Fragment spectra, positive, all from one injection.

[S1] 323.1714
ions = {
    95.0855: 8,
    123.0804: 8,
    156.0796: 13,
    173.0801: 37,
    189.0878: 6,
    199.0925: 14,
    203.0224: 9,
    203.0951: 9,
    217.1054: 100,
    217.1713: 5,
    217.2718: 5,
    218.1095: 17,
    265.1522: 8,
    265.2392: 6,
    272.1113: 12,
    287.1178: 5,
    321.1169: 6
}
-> Tentative composition C15H23N4O4+. Estimated probability 0.53. tR 172 s.
Peaks: m/z 95.0855 C7H11+ | m/z 123.0804 C8H11O+ | m/z 173.0801 C8H13O4+ | m/z 189.0878 C7H13N2O4+ | m/z 217.1713 C14H21N2+
Possible structures for C15H22N4O4 [M+H]+ (probability): CCC(=O)OCC(O)CN(C)c1cc(COC)nc2ccnn12 (in silico) (13%) | something else (87%)

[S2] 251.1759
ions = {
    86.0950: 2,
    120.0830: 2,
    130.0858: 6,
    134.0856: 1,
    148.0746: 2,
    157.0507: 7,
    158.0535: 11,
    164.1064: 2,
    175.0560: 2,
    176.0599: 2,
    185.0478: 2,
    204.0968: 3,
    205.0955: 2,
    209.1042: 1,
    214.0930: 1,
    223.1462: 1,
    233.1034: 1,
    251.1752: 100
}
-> Tentative composition C14H23N2O2+. This scan alone may not settle the call. tR 173 s.

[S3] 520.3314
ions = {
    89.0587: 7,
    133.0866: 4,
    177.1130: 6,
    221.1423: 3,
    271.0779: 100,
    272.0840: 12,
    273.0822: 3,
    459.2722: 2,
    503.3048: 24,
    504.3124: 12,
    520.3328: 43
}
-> Tentative composition C22H50NO12+. This scan alone may not settle the call. tR 174 s.

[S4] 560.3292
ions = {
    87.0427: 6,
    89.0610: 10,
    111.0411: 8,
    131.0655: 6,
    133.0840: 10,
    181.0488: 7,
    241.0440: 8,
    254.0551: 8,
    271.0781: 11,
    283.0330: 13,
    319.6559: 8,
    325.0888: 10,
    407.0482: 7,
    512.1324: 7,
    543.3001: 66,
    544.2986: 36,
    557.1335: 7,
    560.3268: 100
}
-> Small ions: 89.0610 C4H9O2+. Possible markers: 89.0610 (polyethylene glycol unit). tR 176 s.

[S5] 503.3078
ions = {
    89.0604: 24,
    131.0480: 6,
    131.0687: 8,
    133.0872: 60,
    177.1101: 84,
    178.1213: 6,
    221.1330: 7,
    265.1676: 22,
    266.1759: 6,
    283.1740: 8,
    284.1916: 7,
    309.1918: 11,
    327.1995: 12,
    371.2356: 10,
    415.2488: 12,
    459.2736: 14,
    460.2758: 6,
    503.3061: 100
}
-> The ion is C22H47O12+. tR 177 s.

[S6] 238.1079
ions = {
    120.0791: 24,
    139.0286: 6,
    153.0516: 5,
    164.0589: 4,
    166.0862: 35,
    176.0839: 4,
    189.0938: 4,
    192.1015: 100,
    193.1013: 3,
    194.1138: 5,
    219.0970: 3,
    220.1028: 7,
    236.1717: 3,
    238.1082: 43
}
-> [M+H]+ of C12H15NO4; best candidate, uncertain: N-lactoyl-phenylalanine, CC(O)C(=O)NC(Cc1ccccc1)C(=O)O. Estimated probability 0.60. tR 177 s.
Peaks: m/z 166.0862 C9H12NO2+ | m/z 192.1015 C11H14NO2+ | m/z 238.1082 precursor
Possible structures for C12H15NO4 [M+H]+ (probability): N-lactoyl-phenylalanine, CC(O)C(=O)NC(Cc1ccccc1)C(=O)O (60%) | 3-hydroxypropionyl phenylalanine, O=C(CCO)NC(Cc1ccccc1)C(=O)O (7%) | something else (33%)

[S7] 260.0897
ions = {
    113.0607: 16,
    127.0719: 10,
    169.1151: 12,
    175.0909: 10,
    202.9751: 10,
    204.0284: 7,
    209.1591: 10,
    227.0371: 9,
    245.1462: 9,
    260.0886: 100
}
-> Tentative composition C12H15NNaO4+. This ion alone may not settle the call. tR 178 s.

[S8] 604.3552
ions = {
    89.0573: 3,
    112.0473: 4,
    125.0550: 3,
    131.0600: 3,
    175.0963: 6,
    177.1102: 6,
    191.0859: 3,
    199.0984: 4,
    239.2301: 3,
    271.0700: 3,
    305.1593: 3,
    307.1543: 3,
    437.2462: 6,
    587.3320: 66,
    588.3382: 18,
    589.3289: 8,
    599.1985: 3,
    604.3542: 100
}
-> C26H54NO14+; most likely C26H50O14 as [M+NH4]+. No structure assigned. This scan alone may not settle the call. Estimated probability 0.78. tR 181 s.
Peaks: m/z 175.0963 C8H15O4+ | m/z 191.0859 C15H11+ | m/z 305.1593 C14H25O7+ | m/z 307.1543 C17H23O5+ | m/z 587.3320 C26H51O14+ | m/z 604.3542 precursor
Possible structures for C26H50O14 [M+NH4]+ (probability): OCCOCCOCCOCCOCCOC1COC2C(OCCOCCOCCOCCOCCO)COC12 (in silico) (8%) | O=C(CCCCC(=O)OCCOCCOCCOCCOCCO)OCCOCCOCCOCCOCCO (in silico) (3%) | something else (89%)

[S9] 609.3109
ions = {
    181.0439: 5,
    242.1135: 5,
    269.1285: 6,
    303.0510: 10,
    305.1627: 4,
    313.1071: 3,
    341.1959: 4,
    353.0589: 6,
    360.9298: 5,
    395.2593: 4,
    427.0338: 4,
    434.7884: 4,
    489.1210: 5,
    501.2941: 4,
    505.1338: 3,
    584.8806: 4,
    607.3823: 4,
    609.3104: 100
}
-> Tentative composition C26H50NaO14+. This ion alone may not settle the call. tR 182 s.

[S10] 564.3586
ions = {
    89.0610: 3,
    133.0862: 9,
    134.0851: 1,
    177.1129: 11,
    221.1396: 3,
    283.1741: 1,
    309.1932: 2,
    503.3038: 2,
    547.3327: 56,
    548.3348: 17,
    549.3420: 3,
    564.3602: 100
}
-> [M+NH4]+ of C24H50O13, probably dodecaethylene glycol, OCCOCCOCCOCCOCCOCCOCCOCCOCCOCCOCCOCCO. Likely class: Organooxygen compounds. Estimated probability 0.81. tR 182 s.
Peaks: m/z 89.0610 C4H9O2+ (piece *CCOCCO) | m/z 133.0862 C6H13O3+ (piece *CCOCCOCCO) | m/z 177.1129 C8H17O4+ (piece *CCOCCOCCOCCO) | m/z 221.1396 C10H21O5+ (piece *CCOCCOCCOCCOCCO) | m/z 503.3038 C22H47O12+ (piece *OCCOCCOCCOCCOCCOCCOCCOCCOCCOCCOCCO) | m/z 547.3327 C24H51O13+ | m/z 564.3602 precursor
Possible structures for C24H50O13 [M+NH4]+ (probability): dodecaethylene glycol, OCCOCCOCCOCCOCCOCCOCCOCCOCCOCCOCCOCCO (81%) | something else (19%)

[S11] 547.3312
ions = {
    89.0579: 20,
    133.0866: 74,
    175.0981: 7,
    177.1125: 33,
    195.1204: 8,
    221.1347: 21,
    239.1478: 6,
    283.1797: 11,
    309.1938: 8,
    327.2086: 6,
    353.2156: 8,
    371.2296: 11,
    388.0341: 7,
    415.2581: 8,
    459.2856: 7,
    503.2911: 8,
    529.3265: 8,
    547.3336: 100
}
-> [M+H]+ of C24H50O13; best candidate, uncertain: dodecaethylene glycol, OCCOCCOCCOCCOCCOCCOCCOCCOCCOCCOCCOCCO. This scan alone may not settle the call. Estimated probability 0.52. tR 182 s.
Peaks: m/z 133.0866 C6H13O3+ | m/z 177.1125 C8H17O4+ | m/z 239.1478 C10H23O6+ | m/z 353.2156 C16H33O8+ | m/z 371.2296 C16H35O9+ | m/z 547.3336 precursor
Possible structures for C24H50O13 [M+H]+ (probability): dodecaethylene glycol, OCCOCCOCCOCCOCCOCCOCCOCCOCCOCCOCCOCCO (52%) | OCCOCCOCCOCCOCCOCCCCOCCOCCOCCOCCOCCOO (11%) | COC(COCCOCCOCCOCCOCCOCCOCCOCCOCCOCCO)OC (3%) | something else (34%)

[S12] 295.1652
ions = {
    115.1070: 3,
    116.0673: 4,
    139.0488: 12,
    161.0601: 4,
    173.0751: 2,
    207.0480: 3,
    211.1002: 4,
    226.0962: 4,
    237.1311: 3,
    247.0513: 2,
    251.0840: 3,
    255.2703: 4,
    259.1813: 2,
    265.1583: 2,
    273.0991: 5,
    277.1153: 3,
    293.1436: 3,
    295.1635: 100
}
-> Tentative composition C15H23N2O4+. This scan alone may not settle the call. tR 183 s.

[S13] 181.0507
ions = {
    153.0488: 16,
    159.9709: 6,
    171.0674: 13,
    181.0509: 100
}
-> Tentative composition C9H9O4+. This scan alone may not settle the call. tR 183 s.

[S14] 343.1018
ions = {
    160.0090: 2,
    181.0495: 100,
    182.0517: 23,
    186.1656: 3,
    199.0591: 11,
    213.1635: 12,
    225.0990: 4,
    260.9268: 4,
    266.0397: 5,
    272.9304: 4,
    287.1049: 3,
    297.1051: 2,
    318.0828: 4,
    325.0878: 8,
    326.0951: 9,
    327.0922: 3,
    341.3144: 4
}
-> The ion is C15H19O9+. This scan alone may not settle the call. Estimated probability 0.95. tR 184 s.
Peaks: m/z 181.0495 C9H9O4+ | m/z 199.0591 C9H11O5+
Possible structures for C15H20O10 [M+H-H2O]+ (probability): COc1cc(C(=O)OCC2OC(O)C(O)C(O)C2O)cc(OC)c1O (27%) | Benzoic acid + 1O, 2MeO, O-Hex, COc1cc(C(=O)OC2OC(CO)C(O)C(O)C2O)cc(OC)c1O (6%) | something else (67%)

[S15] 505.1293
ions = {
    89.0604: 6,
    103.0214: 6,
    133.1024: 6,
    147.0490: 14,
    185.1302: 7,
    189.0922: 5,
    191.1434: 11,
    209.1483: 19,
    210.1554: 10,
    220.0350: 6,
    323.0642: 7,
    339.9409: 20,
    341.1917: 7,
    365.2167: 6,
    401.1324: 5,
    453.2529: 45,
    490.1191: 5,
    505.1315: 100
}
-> Tentative composition C22H26NaO12+. This scan alone may not settle the call. tR 184 s.

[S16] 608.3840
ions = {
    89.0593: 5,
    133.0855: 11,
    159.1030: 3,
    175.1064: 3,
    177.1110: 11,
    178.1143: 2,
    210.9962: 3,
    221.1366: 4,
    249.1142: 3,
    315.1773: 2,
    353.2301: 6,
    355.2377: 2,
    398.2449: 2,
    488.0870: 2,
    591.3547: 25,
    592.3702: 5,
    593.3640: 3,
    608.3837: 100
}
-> [M+NH4]+ of C26H54O14, probably HO-PEG13-OH, OCCOCCOCCOCCOCCOCCOCCOCCOCCOCCOCCOCCOCCO. Estimated probability 0.83. tR 184 s.
Peaks: m/z 89.0593 C4H9O2+ (piece *CCOCCO) | m/z 133.0855 C6H13O3+ (piece *CCOCCOCCO) | m/z 177.1110 C8H17O4+ (piece *CCOCCOCCOCCO) | m/z 249.1142 C14H17O4+ | m/z 591.3547 C26H55O14+ | m/z 608.3837 precursor
Possible structures for C26H54O14 [M+NH4]+ (probability): HO-PEG13-OH, OCCOCCOCCOCCOCCOCCOCCOCCOCCOCCOCCOCCOCCO (83%) | something else (17%)

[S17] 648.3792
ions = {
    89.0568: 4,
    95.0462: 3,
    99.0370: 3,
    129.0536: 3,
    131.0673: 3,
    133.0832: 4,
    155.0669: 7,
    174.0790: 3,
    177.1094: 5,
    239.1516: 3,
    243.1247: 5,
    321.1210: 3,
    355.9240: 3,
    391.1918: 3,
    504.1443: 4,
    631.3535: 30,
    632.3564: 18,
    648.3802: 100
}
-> Tentative composition C28H58NO15+. This scan alone may not settle the call. tR 185 s.

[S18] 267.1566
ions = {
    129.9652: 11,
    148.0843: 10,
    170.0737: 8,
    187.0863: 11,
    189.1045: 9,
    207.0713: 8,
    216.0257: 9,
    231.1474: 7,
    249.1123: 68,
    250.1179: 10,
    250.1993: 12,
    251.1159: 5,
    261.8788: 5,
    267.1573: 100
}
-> Tentative composition C15H23O4+. This scan alone may not settle the call. tR 185 s.

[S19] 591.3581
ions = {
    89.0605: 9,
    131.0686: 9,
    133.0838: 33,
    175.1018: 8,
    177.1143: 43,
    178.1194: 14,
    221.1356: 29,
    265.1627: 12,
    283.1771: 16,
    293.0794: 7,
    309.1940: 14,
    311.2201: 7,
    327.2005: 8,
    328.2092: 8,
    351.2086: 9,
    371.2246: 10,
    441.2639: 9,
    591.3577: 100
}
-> The ion is C26H55O14+. This scan alone may not settle the call. tR 187 s.

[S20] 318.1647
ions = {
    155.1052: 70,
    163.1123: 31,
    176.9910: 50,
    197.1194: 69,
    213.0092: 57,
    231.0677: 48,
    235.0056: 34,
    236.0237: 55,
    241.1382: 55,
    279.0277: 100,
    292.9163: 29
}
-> Tentative composition C16H25NNaO4+. This ion alone may not settle the call. tR 187 s.

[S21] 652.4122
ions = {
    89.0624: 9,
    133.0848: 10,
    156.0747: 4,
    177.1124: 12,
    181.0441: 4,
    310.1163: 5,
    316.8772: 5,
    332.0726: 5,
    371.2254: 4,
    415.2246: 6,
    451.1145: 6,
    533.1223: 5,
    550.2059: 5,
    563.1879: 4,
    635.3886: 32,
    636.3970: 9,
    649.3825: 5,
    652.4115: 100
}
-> [M+NH4]+ of C28H58O15, probably HO-PEG14-OH, OCCOCCOCCOCCOCCOCCOCCOCCOCCOCCOCCOCCOCCOCCO. tR 190 s.

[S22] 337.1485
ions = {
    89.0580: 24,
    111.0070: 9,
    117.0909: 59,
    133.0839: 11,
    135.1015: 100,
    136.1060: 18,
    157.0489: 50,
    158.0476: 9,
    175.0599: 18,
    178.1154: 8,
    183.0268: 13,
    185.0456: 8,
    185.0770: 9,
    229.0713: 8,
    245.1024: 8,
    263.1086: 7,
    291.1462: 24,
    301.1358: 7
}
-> [M+H]+ of C14H24O9; best candidate, uncertain: CCOCCOCCOC(=O)CC(O)(CC(=O)OCC)C(=O)O. Estimated probability 0.70. tR 190 s.
Peaks: m/z 111.0070 C5H3O3+ | m/z 117.0909 C6H13O2+ | m/z 135.1015 C6H15O3+ | m/z 157.0489 C7H9O4+ | m/z 175.0599 C7H11O5+ | m/z 185.0456 C8H9O5+ | m/z 245.1024 C11H17O6+ | m/z 291.1462 C13H23O7+
Possible structures for C14H24O9 [M+H]+ (probability): CCOCCOCCOC(=O)CC(O)(CC(=O)OCC)C(=O)O (70%) | something else (30%)

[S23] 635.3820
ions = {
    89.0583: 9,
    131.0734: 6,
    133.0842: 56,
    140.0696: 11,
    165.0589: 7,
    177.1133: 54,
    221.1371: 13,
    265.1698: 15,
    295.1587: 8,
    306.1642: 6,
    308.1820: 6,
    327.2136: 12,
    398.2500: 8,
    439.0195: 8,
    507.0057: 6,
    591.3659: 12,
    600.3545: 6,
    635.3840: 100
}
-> The ion is C28H59O15+. This scan alone may not settle the call. tR 191 s.

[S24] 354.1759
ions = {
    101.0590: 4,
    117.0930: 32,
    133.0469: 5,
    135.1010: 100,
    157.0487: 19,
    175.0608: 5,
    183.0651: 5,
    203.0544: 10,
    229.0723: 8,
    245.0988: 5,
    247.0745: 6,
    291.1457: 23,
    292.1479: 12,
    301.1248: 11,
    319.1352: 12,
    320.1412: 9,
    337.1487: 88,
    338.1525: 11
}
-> Tentative composition C14H28NO9+. This ion alone may not settle the call. Estimated probability 0.89. tR 191 s.
Peaks: m/z 135.1010 C6H15O3+ | m/z 157.0487 C7H9O4+ | m/z 175.0608 C7H11O5+ | m/z 183.0651 C9H11O4+ | m/z 291.1457 C13H23O7+ | m/z 337.1487 C14H25O9+

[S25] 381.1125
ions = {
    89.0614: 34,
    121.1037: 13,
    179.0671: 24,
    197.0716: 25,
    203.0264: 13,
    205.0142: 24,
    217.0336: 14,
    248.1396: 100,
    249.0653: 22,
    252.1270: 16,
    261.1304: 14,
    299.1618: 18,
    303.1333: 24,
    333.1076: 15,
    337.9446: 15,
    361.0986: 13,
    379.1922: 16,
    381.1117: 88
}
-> Mass differences fit CH4S to 333.1076. tR 193 s.

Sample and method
Species: Homo sapiens
Acquired on: maXis
Preparation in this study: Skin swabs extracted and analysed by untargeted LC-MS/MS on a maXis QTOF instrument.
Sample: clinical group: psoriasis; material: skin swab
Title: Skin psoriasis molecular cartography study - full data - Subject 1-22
